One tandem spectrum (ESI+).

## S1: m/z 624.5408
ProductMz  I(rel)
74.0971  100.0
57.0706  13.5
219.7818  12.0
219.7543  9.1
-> Fragments with one fitting formula: 74.0971 C4H12N+, 57.0706 C4H9+. Elutes at 381 s.

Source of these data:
Listed for the study as a whole: Botrytis cinerea, Bacillus subtilis
Instrument: Q Exactive HF
Study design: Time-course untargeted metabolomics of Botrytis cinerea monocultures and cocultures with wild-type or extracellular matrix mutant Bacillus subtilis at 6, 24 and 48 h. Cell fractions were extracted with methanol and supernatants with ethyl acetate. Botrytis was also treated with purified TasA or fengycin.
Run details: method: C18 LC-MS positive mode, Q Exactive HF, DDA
Data set: Botrytis-Bacillus - Interaction
MassIVE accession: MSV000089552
